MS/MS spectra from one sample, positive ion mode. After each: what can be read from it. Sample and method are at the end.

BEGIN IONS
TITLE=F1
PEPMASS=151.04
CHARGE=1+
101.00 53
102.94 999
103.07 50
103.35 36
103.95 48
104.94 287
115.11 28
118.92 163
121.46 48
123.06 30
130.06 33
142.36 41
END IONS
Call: Likely inorganic or metal-containing ion. This scan alone may not settle the call. Observed at 167 s.

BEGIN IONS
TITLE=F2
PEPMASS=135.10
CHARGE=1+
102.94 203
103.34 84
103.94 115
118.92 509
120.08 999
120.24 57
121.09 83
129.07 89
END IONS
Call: Best ion formula, uncertain: C6H15O3+. This scan alone may not settle the call. Observed at 200 s.
Chance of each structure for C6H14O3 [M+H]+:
- 0.10 Diglyme, COCCOCCOC
- 0.03 2-(2-Ethoxyethoxy)ethanol, CCOCCOCCO
- 0.87 something else

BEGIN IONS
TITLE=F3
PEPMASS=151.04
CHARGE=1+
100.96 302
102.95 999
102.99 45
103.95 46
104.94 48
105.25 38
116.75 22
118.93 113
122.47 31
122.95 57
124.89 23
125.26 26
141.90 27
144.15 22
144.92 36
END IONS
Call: Likely inorganic or metal-containing ion. This scan alone may not settle the call. Observed at 218 s.

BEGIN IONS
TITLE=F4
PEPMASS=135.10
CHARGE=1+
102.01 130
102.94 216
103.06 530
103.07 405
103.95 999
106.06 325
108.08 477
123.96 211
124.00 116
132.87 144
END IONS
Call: Best ion formula, uncertain: C6H15O3+. This scan alone may not settle the call. Observed at 210 s.

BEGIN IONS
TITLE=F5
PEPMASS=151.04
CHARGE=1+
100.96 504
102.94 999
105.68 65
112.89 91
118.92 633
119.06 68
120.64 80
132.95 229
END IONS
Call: Likely inorganic or metal-containing ion. This scan alone may not settle the call. Observed at 236 s.

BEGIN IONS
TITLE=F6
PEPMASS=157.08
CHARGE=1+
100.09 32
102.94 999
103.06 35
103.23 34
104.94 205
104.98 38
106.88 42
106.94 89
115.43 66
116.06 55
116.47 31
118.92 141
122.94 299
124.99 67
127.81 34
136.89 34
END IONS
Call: Best ion formula, uncertain: C6H14NaO3+. Another ion of the same compound would help confirm this. Observed at 206 s.

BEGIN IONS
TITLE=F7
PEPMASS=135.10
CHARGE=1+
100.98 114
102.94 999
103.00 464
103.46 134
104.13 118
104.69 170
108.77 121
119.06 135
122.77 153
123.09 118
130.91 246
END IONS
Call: Best ion formula, uncertain: C6H15O3+. This scan alone may not settle the call. Observed at 204 s.

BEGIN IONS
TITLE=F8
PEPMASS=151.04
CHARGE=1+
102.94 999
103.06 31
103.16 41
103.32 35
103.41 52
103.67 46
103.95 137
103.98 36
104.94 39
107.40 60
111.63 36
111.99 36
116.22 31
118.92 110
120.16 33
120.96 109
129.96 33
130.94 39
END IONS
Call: Likely inorganic or metal-containing ion. This scan alone may not settle the call. Observed at 194 s.

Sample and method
Instrument: 6530 QTOF/MS
Run details: run type: blank
Title: sildenafil citrate in vitro metabolism data at human, rat, mouse, monkey, dog microsome
MassIVE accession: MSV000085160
